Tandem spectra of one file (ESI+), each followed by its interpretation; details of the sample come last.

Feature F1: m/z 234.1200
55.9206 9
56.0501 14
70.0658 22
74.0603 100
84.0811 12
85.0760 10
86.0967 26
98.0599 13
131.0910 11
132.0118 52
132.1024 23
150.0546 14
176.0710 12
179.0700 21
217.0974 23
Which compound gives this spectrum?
Fragments with one fitting formula: 132.1024 C6H14NO2+, 98.0599 C5H8NO+, 86.0967 C5H12N+, 85.0760 C4H9N2+, 84.0811 C5H10N+, 74.0603 C3H8NO+, 70.0658 C4H8N+, 56.0501 C3H6N+. Commonly read as 86.0967 (leucine or isoleucine immonium), 70.0658 (proline immonium), though other structures fit. RT 0.5 min.

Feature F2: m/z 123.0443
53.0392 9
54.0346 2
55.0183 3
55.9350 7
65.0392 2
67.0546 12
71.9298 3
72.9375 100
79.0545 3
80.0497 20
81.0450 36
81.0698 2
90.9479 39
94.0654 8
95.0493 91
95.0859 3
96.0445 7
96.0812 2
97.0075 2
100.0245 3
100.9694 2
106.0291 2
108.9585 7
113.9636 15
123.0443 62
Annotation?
C7H7O2+; most likely C7H6O2 as [M+H]+. No structure assigned. RT 0.6 min.

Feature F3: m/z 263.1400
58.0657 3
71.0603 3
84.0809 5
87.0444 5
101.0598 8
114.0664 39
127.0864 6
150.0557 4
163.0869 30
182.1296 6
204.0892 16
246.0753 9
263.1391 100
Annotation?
Fragments with one fitting formula: 127.0864 C6H11N2O+, 114.0664 C4H8N3O+, 101.0598 C5H9O2+, 87.0444 C4H7O2+, 84.0809 C5H10N+, 71.0603 C3H7N2+, 58.0657 C3H8N+. RT 0.6 min.

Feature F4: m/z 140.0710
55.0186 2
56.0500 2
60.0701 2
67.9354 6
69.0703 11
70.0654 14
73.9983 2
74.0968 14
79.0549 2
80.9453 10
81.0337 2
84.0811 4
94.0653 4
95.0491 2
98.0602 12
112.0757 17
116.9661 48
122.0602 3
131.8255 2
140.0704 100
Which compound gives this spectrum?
Composition C7H10NO2+; not identified further. RT 0.6 min.

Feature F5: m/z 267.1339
77.8992 2
84.0807 2 C5H10N+ (C8H9NO4 lost)
87.0441 13 C4H7O2+ (C9H12N2O2 lost)
91.9090 2
95.0601 2 C5H7N2+ (C8H12O4 lost)
136.0611 3 C4H10NO4+ (C9H9N lost)
154.0980 2
181.0969 30 C9H13N2O2+ (C4H6O2 lost)
208.0602 2 C10H10NO4+ (C3H9N lost)
239.0324 2
250.0710 3
267.1338 100 C13H19N2O4+ precursor
Identity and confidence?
C13H19N2O4+; most likely C13H18N2O4 as [M+H]+. No structure assigned. (p = 0.70). RT 0.6 min.

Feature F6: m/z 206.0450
60.0199 3
76.0760 7
80.0494 4
84.0811 5
100.0757 7
107.0493 100 C7H7O+ (C3HNO3 lost)
108.0445 63 C6H6NO+ (C4H2O3 lost)
121.0651 4
146.0602 4
149.0594 30
160.0394 6 C9H6NO2+ (CH2O2 lost)
160.0759 5
166.1440 4
178.0497 10 C9H8NO3+ (CO lost)
178.0729 6
178.0861 8
188.0345 5 C10H6NO3+ (H2O lost)
206.0451 30 C10H8NO4+ precursor
What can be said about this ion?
Tentative composition C10H8NO4+. (p = 0.88). RT 0.6 min.
Chance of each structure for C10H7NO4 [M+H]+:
xanthurenic acid, O=C(O)c1cc(O)c2cccc(O)c2n1 (42%)
none of these (58%)

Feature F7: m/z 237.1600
72.0811 53 C4H10N+ (C9H11NO2 lost)
84.0810 3
87.0438 2
107.0492 45 C7H7O+ (C6H14N2O lost)
120.0811 9 C8H10N+ (C5H11NO2 lost)
123.0553 9 C6H7N2O+ (C7H14O lost)
149.0596 16 C9H9O2+ (C4H12N2 lost)
178.0870 2
192.1022 4 C11H14NO2+ (C2H7N lost)
220.1335 100 C13H18NO2+ (NH3 lost)
221.1356 3
237.1601 41 C13H21N2O2+ precursor
Which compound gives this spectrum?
Tentatively N-(4-aminobutyl)-3-(4-hydroxyphenyl)propanimidic acid, NCCCCNC(=O)CCc1ccc(O)cc1 (C13H20N2O2, [M+H]+). (p = 0.63). RT 0.6 min.
Chance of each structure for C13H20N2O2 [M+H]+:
N-(4-aminobutyl)-3-(4-hydroxyphenyl)propanimidic acid, NCCCCNC(=O)CCc1ccc(O)cc1 (63%)
N-(4-aminobutyl)-3-(2-hydroxyphenyl)propanamide, NCCCCNC(=O)CCc1ccccc1O (4%)
none of these (33%)

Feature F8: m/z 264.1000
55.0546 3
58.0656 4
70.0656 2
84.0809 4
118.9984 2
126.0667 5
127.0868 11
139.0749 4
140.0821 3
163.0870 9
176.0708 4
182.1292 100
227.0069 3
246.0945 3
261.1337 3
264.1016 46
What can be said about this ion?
Fragments with one fitting formula: 127.0868 C6H11N2O+, 126.0667 C5H8N3O+. RT 0.6 min.

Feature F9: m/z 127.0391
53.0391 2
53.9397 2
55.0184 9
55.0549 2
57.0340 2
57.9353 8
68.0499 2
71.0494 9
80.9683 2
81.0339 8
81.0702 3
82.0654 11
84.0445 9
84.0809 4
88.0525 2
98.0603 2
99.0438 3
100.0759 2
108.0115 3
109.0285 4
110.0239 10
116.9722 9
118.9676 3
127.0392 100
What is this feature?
Losses from the precursor: H2O to 109.0285, CO to 99.0438, CH2O2 to 81.0339, C2H2O3 to 53.0391. Fragments with one fitting formula: 109.0285 C6H5O2+, 81.0339 C5H5O+, 71.0494 C4H7O+, 57.0340 C3H5O+, 55.0549 C4H7+, 55.0184 C3H3O+, 53.0391 C4H5+. RT 0.6 min.

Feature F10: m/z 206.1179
70.9228 1
107.0494 28 C7H7O+ (C5H9NO lost)
108.0445 12 C6H6NO+ (C6H10O lost)
121.0648 5 C8H9O+ (C4H7NO lost)
142.0804 1
149.0598 21 C9H9O2+ (C3H7N lost)
160.0744 1
167.1290 1
171.0042 1
178.0493 2
206.1177 100 C12H16NO2+ precursor
Identity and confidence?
C12H16NO2+; most likely C12H15NO2 as [M+H]+. No structure assigned. (p = 0.72). RT 0.6 min.
Chance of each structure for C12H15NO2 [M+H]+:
N-cyclopropyl-3-(4-hydroxyphenyl)propanamide, O=C(CCc1ccc(O)cc1)NC1CC1 (46%)
none of these (54%)

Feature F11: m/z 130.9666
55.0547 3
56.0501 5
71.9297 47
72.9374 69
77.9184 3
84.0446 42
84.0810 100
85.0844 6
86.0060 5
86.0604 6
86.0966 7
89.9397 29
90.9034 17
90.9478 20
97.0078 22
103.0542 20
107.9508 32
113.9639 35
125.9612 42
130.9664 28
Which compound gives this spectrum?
Likely inorganic or metal-containing ion. (p = 0.80). RT 0.6 min.

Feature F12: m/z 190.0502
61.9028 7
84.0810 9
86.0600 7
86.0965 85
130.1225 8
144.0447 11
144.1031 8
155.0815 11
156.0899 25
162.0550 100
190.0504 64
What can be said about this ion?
C10H8NO3+; most likely C10H7NO3 as [M+H]+. No structure assigned. RT 0.7 min.

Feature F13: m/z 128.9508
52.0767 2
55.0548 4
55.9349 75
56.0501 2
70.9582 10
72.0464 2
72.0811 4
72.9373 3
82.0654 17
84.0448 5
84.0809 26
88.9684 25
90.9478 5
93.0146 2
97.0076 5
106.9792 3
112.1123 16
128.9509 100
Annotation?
Likely inorganic or metal-containing ion. (p = 0.80). RT 0.7 min.

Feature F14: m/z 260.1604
55.0549 5 C4H7+
81.9754 4
100.0755 6 C5H10NO+ (C6H12N2O3 lost)
101.0598 31 C5H9O2+ (C6H13N3O2 lost)
118.0864 20 C5H12NO2+ (C6H10N2O2 lost)
200.1294 5
203.0261 4
260.1609 100 C11H22N3O4+ precursor
What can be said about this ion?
C11H22N3O4+; most likely C11H21N3O4 as [M+H]+. No structure assigned. (p = 0.76). RT 0.7 min.

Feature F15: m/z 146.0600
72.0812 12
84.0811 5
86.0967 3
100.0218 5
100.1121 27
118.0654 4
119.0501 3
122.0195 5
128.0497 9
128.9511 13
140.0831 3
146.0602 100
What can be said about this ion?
Composition C9H8NO+; not identified further. RT 0.7 min.

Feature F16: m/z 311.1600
84.0809 19 C5H10N+
86.0966 6 C5H12N+
130.0859 6 C6H12NO2+ (C9H11NO3 lost)
140.0709 22 C7H10NO2+ (C8H13NO3 lost)
206.8858 5
311.1612 100 C15H23N2O5+ precursor
Identity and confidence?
Tentative composition C15H23N2O5+. (p = 0.81). RT 0.8 min.
Chance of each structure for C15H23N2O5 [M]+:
COc1cc(CO)c[n+](CCCCC(NC(C)=O)C(=O)O)c1 (30%)
none of these (70%)

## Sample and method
Species: Mus musculus
Instrument: Q Exactive
Study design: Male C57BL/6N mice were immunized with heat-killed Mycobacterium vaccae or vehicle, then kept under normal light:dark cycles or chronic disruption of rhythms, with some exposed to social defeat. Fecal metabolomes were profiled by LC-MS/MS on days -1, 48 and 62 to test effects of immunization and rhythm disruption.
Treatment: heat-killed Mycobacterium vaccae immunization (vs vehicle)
Setting: chronic disruption of rhythms
Method: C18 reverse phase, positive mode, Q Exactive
Material: feces
Time: day 62
Strain: C57BL/6N
Latitude and longitude as deposited: 40.10 N, 107.25 W
Social defeat: SD
Dataset: ONR Primary - Stool
